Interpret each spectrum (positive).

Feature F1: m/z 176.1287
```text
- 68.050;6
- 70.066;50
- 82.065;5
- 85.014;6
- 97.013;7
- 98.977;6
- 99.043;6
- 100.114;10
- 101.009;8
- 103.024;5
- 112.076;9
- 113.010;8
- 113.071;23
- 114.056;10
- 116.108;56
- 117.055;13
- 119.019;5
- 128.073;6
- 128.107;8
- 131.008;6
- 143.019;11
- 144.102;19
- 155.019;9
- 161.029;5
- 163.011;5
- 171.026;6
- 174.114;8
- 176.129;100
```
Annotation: Likely formula C8H17NO3 ([M+H]+, ion C8H18NO3+). It comes off at 0.2 min.

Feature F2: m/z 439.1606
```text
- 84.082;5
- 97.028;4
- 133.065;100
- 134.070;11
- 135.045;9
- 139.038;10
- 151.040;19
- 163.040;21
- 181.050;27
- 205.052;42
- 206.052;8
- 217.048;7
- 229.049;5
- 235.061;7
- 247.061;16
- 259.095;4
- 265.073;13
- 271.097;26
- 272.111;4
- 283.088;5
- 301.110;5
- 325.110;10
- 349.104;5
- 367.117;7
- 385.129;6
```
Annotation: Likely formula C21H26O10 ([M+H]+, ion C21H27O10+). It comes off at 2.8 min.
Ranked candidates for C21H26O10 [M+H]+: OCC1OC(c2c(O)cc(O)c(CC(O)Cc3cccc(O)c3)c2O)C(O)C(O)C1O (in silico) 0.15 | none of these 0.85

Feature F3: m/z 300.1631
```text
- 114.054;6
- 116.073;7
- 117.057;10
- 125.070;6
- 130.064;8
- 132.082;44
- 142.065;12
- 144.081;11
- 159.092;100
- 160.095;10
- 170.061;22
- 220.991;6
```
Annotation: No confident match or formula. It comes off at 2.7 min.

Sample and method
Species: Homo sapiens
Instrument: maXis
Preparation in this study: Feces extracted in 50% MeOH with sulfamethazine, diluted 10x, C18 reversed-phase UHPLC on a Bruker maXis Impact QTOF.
Run details: material: feces; extract: 50% methanol; clinical group: HIV infection with opioid and methamphetamine addiction; method: C18 RP-UHPLC, Bruker maXis Impact; treatment: no buffer
Title: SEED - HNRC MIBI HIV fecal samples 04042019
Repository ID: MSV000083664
